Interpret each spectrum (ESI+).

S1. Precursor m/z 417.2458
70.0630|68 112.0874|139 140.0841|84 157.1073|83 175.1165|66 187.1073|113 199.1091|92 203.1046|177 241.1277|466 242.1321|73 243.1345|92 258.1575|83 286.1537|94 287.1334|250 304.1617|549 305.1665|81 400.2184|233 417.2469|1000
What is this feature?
Tentatively Arg-Glu-Ile, CCC(C)C(NC(=O)C(CCC(=O)O)NC(=O)C(N)CCCN=C(N)N)C(=O)O or a related isomer (C17H32N6O6, [M+H]+). (p = 0.51). Eluted at 0.5 min.
Assigned peaks: m/z 112.0874 C5H10N3+; m/z 187.1073 C8H15N2O3+; m/z 203.1046 C9H11N6+; m/z 286.1537 C14H18N6O+•; m/z 304.1617 C11H22N5O5+ loss of C6H11NO; m/z 400.2184 C17H30N5O6+ loss of NH3; m/z 417.2469 precursor
Structure candidates for C17H32N6O6 [M+H]+, most likely first: Arg-Glu-Ile, CCC(C)C(NC(=O)C(CCC(=O)O)NC(=O)C(N)CCCN=C(N)N)C(=O)O: 0.15; Arg-Glu-Leu, CC(C)CC(NC(=O)C(CCC(=O)O)NC(=O)C(N)CCCN=C(N)N)C(=O)O: 0.10; other: 0.75

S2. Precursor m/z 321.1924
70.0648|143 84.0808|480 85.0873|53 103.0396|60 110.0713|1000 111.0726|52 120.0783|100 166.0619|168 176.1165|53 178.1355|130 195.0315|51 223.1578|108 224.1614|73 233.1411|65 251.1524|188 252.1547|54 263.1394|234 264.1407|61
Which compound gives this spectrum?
Ion formula probably C16H25N4O3+. This scan alone may not settle the call. (p = 0.70). Eluted at 3.0 min.
Assigned peaks: m/z 70.0648 C4H8N+; m/z 84.0808 C5H10N+; m/z 103.0396 C4H7O3+; m/z 110.0713 C5H8N3+; m/z 166.0619 C7H8N3O2+ loss of C9H17NO; m/z 178.1355 C12H18O+•; m/z 223.1578 C13H21NO2+•; m/z 251.1524 C14H21NO3+•; m/z 263.1394 C14H19N2O3+ loss of C2H6N2
Structure candidates for C16H24N4O3 [M+H]+, most likely first: CN=C(N)NCCCCNC(=O)C=Cc1ccc(O)c(OC)c1 (in silico): 0.13; other: 0.87

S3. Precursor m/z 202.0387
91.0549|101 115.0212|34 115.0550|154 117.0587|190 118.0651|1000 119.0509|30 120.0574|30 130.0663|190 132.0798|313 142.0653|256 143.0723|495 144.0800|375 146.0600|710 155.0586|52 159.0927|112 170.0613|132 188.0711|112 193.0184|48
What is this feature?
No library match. No confident formula. Eluted at 1.0 min.

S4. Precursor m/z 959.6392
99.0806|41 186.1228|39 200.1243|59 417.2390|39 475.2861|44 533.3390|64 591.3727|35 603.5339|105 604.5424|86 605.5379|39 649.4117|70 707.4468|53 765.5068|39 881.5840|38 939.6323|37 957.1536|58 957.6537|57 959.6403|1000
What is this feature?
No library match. No confident formula. Losses from the precursor: HF to 939.6323. Fragments with one fitting formula: 99.0806 C6H11O+. Eluted at 11.5 min.

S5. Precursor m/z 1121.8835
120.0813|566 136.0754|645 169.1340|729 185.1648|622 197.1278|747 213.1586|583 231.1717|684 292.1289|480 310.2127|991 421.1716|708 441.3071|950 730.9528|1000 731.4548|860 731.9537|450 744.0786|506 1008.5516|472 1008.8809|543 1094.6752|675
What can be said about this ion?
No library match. No confident formula. Fragments with one fitting formula: 169.1340 C9H17N2O+, 120.0813 C8H10N+. Eluted at 5.3 min.

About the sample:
Source given for the study: food metagenome
Mass spectrometer: maXis
Extract: ethanol-water
Method: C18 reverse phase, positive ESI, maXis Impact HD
Material: food
Dataset: GFOP - Food - Plate1-26;28
MassIVE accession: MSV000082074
